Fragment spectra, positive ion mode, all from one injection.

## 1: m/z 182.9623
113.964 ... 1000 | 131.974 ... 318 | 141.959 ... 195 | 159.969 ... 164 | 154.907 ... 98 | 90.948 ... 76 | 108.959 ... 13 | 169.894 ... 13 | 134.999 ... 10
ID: Likely inorganic or metal-containing ion. Confidence 0.80. tR 0.5 min.

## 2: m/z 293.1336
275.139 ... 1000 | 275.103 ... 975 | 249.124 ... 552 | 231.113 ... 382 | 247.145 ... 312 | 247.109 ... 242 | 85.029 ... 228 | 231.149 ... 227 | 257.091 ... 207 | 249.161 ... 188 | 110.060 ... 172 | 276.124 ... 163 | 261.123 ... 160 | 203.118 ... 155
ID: By mass alone: 110.060 C6H8NO+, 85.029 C4H5O2+. tR 0.6 min.

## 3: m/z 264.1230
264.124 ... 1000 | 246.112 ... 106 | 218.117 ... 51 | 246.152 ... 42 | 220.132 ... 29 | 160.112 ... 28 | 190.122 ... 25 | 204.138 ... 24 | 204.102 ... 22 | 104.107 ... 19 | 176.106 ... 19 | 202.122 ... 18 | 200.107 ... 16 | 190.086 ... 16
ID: Composition C14H18NO4+; not identified further. tR 0.6 min.

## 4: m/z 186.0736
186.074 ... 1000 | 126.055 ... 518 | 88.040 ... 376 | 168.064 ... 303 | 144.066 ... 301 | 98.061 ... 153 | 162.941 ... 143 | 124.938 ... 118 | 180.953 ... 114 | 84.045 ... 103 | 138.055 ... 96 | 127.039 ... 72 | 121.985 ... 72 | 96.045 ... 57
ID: Likely formula C6H13NO4 ([M+Na]+, ion C6H13NNaO4+). This ion alone may not settle the call. Confidence 0.82. tR 0.6 min.
Fragment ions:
84.045 = C4H6NO+
88.040 = C3H6NO2+ loss of C3H7NaO2
96.045 = C5H6NO+ loss of CH7NaO3
98.061 = C5H8NO+ loss of CH5NaO3
126.055 = C6H8NO2+ loss of H5NaO2
127.039 = C6H7O3+ loss of H6NNaO
144.066 = C6H10NO3+ loss of H3NaO
168.064 = C6H11NNaO3+ loss of H2O
186.074 = C6H13NNaO4+ precursor

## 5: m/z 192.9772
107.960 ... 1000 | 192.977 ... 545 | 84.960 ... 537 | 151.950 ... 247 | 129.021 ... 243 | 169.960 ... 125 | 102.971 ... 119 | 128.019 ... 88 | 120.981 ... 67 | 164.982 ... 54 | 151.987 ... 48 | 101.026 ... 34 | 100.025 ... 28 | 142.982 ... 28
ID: Reads as calcium adduct ion (CaC3H4N3O3Na+). Confidence 0.76. tR 0.5 min.

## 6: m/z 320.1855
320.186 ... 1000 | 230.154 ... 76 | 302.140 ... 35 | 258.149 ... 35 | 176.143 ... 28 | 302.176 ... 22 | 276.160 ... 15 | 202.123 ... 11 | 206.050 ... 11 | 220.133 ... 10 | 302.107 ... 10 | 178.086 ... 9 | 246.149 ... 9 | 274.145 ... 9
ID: Tentative composition C18H26NO4+. Confidence 0.85. tR 0.7 min.
Fragment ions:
176.143 = C12H18N+
178.086 = C10H12NO2+
202.123 = C13H16NO+
230.154 = C15H20NO+ loss of C3H6O3
246.149 = C15H20NO2+ loss of C3H6O2
274.145 = C16H20NO3+ loss of C2H6O
276.160 = C16H22NO3+ loss of C2H4O
302.176 = C18H24NO3+ loss of H2O
320.186 = C18H26NO4+ precursor

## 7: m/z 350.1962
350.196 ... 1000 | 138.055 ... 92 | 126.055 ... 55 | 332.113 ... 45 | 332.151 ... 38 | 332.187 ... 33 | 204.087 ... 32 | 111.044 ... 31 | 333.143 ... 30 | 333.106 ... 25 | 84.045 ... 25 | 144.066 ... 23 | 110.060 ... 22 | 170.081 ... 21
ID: Tentative composition C19H28NO5+. This scan alone may not settle the call. Confidence 0.88. tR 0.7 min.
Fragment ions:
84.045 = C4H6NO+
110.060 = C6H8NO+
111.044 = C6H7O2+
126.055 = C6H8NO2+
138.055 = C7H8NO2+
144.066 = C6H10NO3+
170.081 = C8H12NO3+
204.087 = C8H14NO5+
332.187 = C19H26NO4+ loss of H2O
350.196 = C19H28NO5+ precursor
Ranked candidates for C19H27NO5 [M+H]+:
COc1cc2c(cc1OC)C1CC(O)C(CC(C)C(=O)O)CN1CC2 (0.12)
not listed (0.88)

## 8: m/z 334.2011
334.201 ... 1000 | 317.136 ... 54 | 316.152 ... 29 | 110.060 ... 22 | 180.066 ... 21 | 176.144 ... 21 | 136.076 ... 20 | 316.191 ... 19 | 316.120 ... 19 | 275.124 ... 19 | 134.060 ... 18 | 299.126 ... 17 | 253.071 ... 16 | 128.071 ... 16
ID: Composition C19H28NO4+; not identified further. This scan alone may not settle the call. tR 0.7 min.

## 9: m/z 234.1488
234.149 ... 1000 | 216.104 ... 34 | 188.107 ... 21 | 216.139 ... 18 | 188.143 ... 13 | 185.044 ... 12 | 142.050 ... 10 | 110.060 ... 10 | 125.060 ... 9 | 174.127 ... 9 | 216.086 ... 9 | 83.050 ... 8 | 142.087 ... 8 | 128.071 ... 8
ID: Composition C14H20NO2+; not identified further. This scan alone may not settle the call. Confidence 0.96. tR 0.7 min.
Fragment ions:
83.050 = C5H7O+
110.060 = C6H8NO+
125.060 = C7H9O2+
128.071 = C6H10NO2+
142.087 = C7H12NO2+ loss of C7H8
188.107 = C12H14NO+ loss of C2H6O
188.143 = C13H18N+ loss of CH2O2
216.139 = C14H18NO+ loss of H2O
234.149 = C14H20NO2+ precursor

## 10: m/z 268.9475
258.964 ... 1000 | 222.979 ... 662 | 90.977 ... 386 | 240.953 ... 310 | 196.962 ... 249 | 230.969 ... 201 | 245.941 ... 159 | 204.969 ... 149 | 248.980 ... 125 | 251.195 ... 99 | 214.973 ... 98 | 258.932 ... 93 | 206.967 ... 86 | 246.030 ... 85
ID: Likely inorganic or metal-containing ion. Confidence 0.80. tR 0.6 min.

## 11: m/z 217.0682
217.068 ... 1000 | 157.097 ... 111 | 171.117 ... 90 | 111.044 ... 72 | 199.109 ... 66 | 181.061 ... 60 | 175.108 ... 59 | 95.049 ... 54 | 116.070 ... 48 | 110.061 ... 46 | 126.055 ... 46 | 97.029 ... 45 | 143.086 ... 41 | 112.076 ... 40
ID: By mass alone: 143.086 C11H11+, 126.055 C6H8NO2+, 112.076 C6H10NO+, 110.061 C6H8NO+. tR 0.8 min.

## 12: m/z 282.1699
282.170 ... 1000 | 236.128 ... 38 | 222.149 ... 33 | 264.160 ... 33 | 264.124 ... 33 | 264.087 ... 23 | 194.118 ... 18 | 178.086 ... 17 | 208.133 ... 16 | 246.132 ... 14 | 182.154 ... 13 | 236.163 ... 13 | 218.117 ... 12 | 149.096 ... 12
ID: Likely formula C15H23NO4 ([M+H]+, ion C15H24NO4+). Confidence 0.72. tR 0.6 min.
Fragment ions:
149.096 = C10H13O+
178.086 = C10H12NO2+
182.154 = C11H20NO+
194.118 = C11H16NO2+ loss of C4H8O2
208.133 = C12H18NO2+ loss of C3H6O2
222.149 = C13H20NO2+ loss of C2H4O2
264.160 = C15H22NO3+ loss of H2O
282.170 = C15H24NO4+ precursor

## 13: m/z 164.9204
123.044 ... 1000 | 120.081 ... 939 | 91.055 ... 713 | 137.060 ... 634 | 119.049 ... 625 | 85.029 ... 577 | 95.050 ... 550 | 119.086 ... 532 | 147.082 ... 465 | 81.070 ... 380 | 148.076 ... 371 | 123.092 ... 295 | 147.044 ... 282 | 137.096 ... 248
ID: No annotation. tR 0.6 min.

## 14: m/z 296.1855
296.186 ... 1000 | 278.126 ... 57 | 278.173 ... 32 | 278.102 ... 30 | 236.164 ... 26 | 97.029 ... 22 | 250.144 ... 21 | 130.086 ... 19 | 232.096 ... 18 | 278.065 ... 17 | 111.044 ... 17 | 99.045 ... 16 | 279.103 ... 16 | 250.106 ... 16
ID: Likely formula C16H25NO4 ([M+H]+, ion C16H26NO4+). This scan alone may not settle the call. Confidence 0.71. tR 0.7 min.
Fragment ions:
97.029 = C5H5O2+
99.045 = C5H7O2+
111.044 = C6H7O2+
130.086 = C6H12NO2+
250.144 = C14H20NO3+ loss of C2H6O
296.186 = C16H26NO4+ precursor
Ranked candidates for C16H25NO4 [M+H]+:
CCC(O)C1CCC2OC34CCCN1C2C3C(C)C(=O)O4 (0.12)
not listed (0.88)

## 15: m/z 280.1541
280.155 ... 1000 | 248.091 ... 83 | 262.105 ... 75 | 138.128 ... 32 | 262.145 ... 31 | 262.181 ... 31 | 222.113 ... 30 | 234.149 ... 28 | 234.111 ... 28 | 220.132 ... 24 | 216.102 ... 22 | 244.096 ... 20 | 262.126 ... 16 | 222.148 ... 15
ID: Tentative composition C15H22NO4+. This scan alone may not settle the call. tR 0.6 min.

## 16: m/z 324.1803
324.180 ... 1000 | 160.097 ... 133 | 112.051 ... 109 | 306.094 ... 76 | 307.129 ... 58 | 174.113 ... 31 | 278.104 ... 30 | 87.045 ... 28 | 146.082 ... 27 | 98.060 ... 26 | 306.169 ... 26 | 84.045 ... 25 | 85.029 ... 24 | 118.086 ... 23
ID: Tentative composition C17H26NO5+. This scan alone may not settle the call. Confidence 0.80. tR 0.7 min.
Fragment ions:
84.045 = C4H6NO+
85.029 = C4H5O2+
87.045 = C4H7O2+
98.060 = C5H8NO+
118.086 = C5H12NO2+
146.082 = C6H12NO3+
160.097 = C7H14NO3+
174.113 = C8H16NO3+
324.180 = C17H26NO5+ precursor

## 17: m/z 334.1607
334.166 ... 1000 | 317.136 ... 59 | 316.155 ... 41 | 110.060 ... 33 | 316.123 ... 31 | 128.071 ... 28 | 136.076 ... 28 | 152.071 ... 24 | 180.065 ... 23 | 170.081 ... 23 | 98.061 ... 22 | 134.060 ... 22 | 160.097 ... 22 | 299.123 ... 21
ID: Losses from the precursor: NH3 to 317.136. By mass alone: 170.081 C8H12NO3+, 160.097 C7H14NO3+, 136.076 C8H10NO+, 134.060 C8H8NO+, 128.071 C6H10NO2+, 110.060 C6H8NO+, 98.061 C5H8NO+. Possible markers: 136.076 (tyrosine immonium). tR 0.6 min.

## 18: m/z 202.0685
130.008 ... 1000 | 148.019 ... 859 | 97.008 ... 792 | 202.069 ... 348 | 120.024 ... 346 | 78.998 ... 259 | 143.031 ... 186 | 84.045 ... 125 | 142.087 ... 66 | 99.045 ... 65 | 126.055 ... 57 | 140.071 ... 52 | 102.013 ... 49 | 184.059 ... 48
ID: Composition C6H13NNaO5+; not identified further. This scan alone may not settle the call. Some main peaks are unassigned, so the spectrum may be mixed. tR 0.6 min.

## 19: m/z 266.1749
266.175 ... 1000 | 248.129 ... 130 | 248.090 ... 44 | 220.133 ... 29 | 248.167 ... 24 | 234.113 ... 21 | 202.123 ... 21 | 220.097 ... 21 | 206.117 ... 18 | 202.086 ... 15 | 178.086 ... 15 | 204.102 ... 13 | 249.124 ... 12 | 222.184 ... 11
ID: Tentative composition C15H24NO3+. tR 0.7 min.

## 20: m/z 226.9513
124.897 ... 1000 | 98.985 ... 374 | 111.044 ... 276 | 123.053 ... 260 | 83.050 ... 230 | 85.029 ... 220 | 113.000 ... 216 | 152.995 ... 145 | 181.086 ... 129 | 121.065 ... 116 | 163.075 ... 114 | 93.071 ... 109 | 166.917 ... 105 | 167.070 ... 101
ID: Likely inorganic or metal-containing ion. This scan alone may not settle the call. Confidence 0.78. tR 0.6 min.

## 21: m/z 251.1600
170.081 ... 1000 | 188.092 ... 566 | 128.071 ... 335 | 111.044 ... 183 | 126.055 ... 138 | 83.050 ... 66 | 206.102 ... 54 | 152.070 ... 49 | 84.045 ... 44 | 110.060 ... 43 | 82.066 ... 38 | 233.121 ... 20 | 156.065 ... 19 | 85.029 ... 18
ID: Likely formula C10H19NO5 ([M+NH4]+, ion C10H23N2O5+). Class: Organooxygen compounds. Confidence 0.80. tR 0.8 min.
Fragment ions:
83.050 = C5H7O+
84.045 = C4H6NO+
110.060 = C6H8NO+
111.044 = C6H7O2+
126.055 = C6H8NO2+
128.071 = C6H10NO2+
152.070 = C8H10NO2+ loss of C2H13NO3
170.081 = C8H12NO3+ loss of C2H11NO2
188.092 = C8H14NO4+ loss of C2H9NO
206.102 = C8H16NO5+ loss of C2H7N

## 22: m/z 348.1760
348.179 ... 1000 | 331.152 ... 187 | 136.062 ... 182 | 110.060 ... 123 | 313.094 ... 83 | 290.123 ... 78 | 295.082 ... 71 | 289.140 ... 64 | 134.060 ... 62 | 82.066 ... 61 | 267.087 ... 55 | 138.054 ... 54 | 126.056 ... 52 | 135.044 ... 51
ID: Tentative composition C14H26N3O7+. This scan alone may not settle the call. Confidence 0.83. tR 0.8 min.
Fragment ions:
82.066 = C5H8N+
110.060 = C6H8NO+
126.056 = C6H8NO2+
134.060 = C8H8NO+
135.044 = C8H7O2+
289.140 = C12H21N2O6+ loss of C2H5NO
290.123 = C12H20NO7+ loss of C2H6N2
331.152 = C14H23N2O7+ loss of NH3
348.179 = C14H26N3O7+ precursor

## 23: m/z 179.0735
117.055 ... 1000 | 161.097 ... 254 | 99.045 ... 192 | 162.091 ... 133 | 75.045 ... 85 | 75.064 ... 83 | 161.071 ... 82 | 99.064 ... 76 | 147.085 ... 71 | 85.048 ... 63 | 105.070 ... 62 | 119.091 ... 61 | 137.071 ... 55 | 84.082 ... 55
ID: Tentative composition C7H15O3S+. Confidence 0.59. tR 0.6 min.
Fragment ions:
75.045 = C3H7O2+
99.045 = C5H7O2+ loss of C2H8OS
117.055 = C5H9O3+ loss of C2H6S
Ranked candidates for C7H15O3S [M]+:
(4-carboxy-3-hydroxybutyl)-dimethylsulfanium, C[S+](C)CCC(O)CC(=O)O (0.06)
COC(=O)CC(O)C[S+](C)C (in silico) (0.06)
not listed (0.88)

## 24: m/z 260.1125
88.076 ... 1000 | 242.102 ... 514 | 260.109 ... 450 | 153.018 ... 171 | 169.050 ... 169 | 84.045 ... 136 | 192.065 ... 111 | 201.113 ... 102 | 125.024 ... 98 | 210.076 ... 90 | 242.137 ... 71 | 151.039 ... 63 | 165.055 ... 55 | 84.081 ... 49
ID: Tentative composition C11H18NO6+. Confidence 0.75. tR 0.8 min.
Fragment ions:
84.045 = C4H6NO+
84.081 = C5H10N+
88.076 = C4H10NO+
125.024 = C6H5O3+
151.039 = C8H7O3+
165.055 = C9H9O3+ loss of C2H9NO3
169.050 = C8H9O4+ loss of C3H9NO2
192.065 = C10H10NO3+ loss of CH8O3
201.113 = C10H17O4+ loss of CHNO2
210.076 = C10H12NO4+ loss of CH6O2

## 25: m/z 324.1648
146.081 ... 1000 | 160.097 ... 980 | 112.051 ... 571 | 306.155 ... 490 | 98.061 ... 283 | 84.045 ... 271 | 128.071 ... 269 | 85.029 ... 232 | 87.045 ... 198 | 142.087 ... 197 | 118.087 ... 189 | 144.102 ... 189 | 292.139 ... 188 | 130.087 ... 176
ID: Losses from the precursor: H2O to 306.155, CH4O to 292.139, C6H12O6 to 144.102. By mass alone: 160.097 C7H14NO3+, 146.081 C6H12NO3+, 144.102 C7H14NO2+, 142.087 C7H12NO2+, 130.087 C6H12NO2+, 128.071 C6H10NO2+, 118.087 C5H12NO2+, 112.051 C4H6N3O+, 98.061 C5H8NO+, 87.045 C4H7O2+, 85.029 C4H5O2+, 84.045 C4H6NO+. Possible markers: 84.045 (glutamate or glutamine fragment). tR 0.9 min.

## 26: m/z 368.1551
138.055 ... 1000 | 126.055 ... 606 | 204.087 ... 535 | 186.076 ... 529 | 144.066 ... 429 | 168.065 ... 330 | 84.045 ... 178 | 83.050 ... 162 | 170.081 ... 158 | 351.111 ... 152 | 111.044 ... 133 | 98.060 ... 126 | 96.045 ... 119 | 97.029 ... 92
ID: [M+H]+ of C14H25NO10; a weak lead is CC(=O)NC1C(OC2OC(C)C(O)C(O)C2O)OC(CO)C(O)C1O or something close to it. Confidence 0.50. tR 0.8 min.
Fragment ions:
83.050 = C5H7O+
84.045 = C4H6NO+
96.045 = C5H6NO+
97.029 = C5H5O2+
98.060 = C5H8NO+
111.044 = C6H7O2+
126.055 = C6H8NO2+
138.055 = C7H8NO2+
144.066 = C6H10NO3+
168.065 = C8H10NO3+
170.081 = C8H12NO3+
186.076 = C8H12NO4+
204.087 = C8H14NO5+

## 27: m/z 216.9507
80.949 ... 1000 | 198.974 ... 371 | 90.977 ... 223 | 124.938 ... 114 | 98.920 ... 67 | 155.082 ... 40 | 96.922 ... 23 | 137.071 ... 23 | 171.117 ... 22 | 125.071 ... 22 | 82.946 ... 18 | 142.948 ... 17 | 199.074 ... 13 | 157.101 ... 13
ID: Likely inorganic or metal-containing ion. Confidence 0.80. tR 0.6 min.

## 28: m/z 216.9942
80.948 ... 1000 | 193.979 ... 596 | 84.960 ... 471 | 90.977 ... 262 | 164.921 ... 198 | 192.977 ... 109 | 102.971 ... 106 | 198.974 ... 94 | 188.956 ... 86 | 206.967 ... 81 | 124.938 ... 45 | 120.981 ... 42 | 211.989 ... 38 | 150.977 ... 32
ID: Likely inorganic or metal-containing ion. Confidence 0.80. tR 0.6 min.

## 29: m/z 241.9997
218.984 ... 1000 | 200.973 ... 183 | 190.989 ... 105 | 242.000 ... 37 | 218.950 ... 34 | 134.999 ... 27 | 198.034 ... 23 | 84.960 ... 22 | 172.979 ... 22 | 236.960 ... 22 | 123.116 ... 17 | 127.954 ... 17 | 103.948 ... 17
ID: Likely inorganic or metal-containing ion. Confidence 0.80. tR 0.6 min.

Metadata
Source given for the study: environmental samples
Acquired on: Q Exactive
Preparation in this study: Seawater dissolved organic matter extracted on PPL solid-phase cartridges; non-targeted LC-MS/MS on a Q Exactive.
Extract: PPL solid-phase extraction
Setting: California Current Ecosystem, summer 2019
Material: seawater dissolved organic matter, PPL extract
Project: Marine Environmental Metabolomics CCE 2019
